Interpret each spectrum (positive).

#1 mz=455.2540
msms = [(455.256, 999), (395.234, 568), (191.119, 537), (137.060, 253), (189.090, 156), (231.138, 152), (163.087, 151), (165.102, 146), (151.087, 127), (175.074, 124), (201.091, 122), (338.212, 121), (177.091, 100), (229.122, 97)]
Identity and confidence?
Small ions: 165.102 C9H13N2O+, 151.087 C8H11N2O+. Formula: undetermined. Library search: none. Observed at 6.0 min.

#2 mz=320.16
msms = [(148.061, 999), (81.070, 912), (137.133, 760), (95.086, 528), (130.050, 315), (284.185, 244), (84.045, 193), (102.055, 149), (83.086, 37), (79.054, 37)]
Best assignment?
Small ions: 148.061 C5H10NO4+, 137.133 C10H17+, 130.050 C5H8NO3+, 102.055 C4H8NO2+, 95.086 C7H11+, 84.045 C4H6NO+, 81.070 C6H9+. Possible markers: 84.045 (glutamate or glutamine fragment). Formula: undetermined. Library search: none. Observed at 6.0 min.

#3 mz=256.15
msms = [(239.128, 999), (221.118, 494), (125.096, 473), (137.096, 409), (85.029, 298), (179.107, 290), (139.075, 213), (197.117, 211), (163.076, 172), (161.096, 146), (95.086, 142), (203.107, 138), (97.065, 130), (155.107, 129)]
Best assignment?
Formula: undetermined. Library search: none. Observed at 6.1 min.

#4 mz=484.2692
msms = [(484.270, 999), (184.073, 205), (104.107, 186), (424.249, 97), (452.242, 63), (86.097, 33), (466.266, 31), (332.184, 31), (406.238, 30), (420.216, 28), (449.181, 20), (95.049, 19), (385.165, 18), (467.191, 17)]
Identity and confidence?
Small ions: 104.107 C5H14NO+, 95.049 C6H7O+, 86.097 C5H12N+. Possible markers: 104.107 (choline). Formula: undetermined. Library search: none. Observed at 6.2 min.

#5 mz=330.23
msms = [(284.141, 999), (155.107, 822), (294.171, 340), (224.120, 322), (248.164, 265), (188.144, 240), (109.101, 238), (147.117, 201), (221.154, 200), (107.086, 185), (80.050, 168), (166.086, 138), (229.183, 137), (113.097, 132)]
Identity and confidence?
Small ions: 113.097 C7H13O+, 109.101 C8H13+, 107.086 C8H11+, 80.050 C5H6N+. Formula: undetermined. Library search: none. Observed at 6.3 min.

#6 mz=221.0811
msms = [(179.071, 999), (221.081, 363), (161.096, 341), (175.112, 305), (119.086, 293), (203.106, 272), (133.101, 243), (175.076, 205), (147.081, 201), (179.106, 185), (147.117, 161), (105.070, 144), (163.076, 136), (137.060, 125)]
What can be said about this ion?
Small ions: 119.086 C9H11+, 105.070 C8H9+. Formula: undetermined. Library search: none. Observed at 6.3 min.

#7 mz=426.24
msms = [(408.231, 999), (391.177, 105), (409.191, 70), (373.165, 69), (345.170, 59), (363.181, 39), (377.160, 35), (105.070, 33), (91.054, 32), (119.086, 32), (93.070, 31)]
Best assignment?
Formula: undetermined. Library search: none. Observed at 6.3 min.

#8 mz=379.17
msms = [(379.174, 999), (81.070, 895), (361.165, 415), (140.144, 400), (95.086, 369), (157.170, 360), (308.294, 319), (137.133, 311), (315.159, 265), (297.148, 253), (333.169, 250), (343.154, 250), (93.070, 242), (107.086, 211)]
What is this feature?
Small ions: 157.170 C9H21N2+, 140.144 C9H18N+, 137.133 C10H17+, 107.086 C8H11+, 95.086 C7H11+, 93.070 C7H9+, 81.070 C6H9+. Formula: undetermined. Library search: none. Observed at 6.4 min.

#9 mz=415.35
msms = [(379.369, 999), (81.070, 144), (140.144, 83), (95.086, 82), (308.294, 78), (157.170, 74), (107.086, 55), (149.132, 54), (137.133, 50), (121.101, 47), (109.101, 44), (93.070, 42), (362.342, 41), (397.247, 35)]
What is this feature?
Small ions: 157.170 C9H21N2+, 149.132 C11H17+, 140.144 C9H18N+, 107.086 C8H11+, 95.086 C7H11+, 81.070 C6H9+. Formula: undetermined. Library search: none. Observed at 6.5 min.

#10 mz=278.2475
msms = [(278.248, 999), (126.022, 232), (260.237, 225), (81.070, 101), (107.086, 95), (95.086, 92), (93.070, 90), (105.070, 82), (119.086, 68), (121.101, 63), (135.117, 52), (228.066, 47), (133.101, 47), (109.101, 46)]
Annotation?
Small ions: 135.117 C10H15+, 121.101 C9H13+, 119.086 C9H11+, 109.101 C8H13+, 107.086 C8H11+, 105.070 C8H9+, 95.086 C7H11+, 93.070 C7H9+, 81.070 C6H9+. Formula: undetermined. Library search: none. Observed at 6.7 min.

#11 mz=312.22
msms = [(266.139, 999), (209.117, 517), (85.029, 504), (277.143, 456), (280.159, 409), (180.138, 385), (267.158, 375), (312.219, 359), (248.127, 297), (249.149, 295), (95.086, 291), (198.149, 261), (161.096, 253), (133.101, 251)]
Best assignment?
Small ions: 95.086 C7H11+, 85.029 C4H5O2+. Formula: undetermined. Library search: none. Observed at 6.7 min.

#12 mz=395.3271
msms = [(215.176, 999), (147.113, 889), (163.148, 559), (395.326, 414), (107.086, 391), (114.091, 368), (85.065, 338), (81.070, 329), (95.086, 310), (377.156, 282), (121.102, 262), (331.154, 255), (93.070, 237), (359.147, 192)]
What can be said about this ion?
Small ions: 163.148 C12H19+, 147.113 C6H15N2O2+, 121.102 C9H13+, 114.091 C6H12NO+, 107.086 C8H11+, 95.086 C7H11+, 93.070 C7H9+, 85.065 C5H9O+, 81.070 C6H9+. Formula: undetermined. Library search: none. Observed at 6.8 min.

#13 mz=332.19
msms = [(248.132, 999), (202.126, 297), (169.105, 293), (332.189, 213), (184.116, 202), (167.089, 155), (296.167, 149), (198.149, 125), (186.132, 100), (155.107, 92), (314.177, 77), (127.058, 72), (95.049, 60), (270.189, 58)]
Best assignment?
Small ions: 155.107 C9H15O2+, 95.049 C6H7O+. Formula: undetermined. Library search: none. Observed at 6.8 min.

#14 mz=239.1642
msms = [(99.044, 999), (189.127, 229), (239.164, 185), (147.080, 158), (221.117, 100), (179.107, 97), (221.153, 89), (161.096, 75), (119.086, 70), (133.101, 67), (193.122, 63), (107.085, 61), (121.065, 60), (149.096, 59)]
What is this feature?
Small ions: 149.096 C10H13O+, 121.065 C8H9O+, 119.086 C9H11+, 107.085 C8H11+, 99.044 C5H7O2+. Formula: undetermined. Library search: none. Observed at 6.9 min.

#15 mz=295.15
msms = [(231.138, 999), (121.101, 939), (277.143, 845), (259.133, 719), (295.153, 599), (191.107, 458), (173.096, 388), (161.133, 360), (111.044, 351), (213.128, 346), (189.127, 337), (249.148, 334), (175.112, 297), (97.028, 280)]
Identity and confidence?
Small ions: 121.101 C9H13+, 111.044 C6H7O2+, 97.028 C5H5O2+. Formula: undetermined. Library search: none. Observed at 6.9 min.

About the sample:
Source given for the study: environmental samples
Mass spectrometer: Q Exactive
Study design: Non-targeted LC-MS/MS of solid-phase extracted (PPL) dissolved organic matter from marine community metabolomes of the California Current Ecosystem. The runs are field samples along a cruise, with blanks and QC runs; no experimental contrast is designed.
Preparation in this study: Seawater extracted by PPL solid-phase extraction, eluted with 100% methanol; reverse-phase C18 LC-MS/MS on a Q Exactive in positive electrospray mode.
Run details: method: C18 reverse phase, positive ESI, Q Exactive; material: seawater dissolved organic matter; extract: PPL solid-phase extraction, methanol elution; latitude and longitude as deposited: 34.85 N, 121.44 W
Dataset: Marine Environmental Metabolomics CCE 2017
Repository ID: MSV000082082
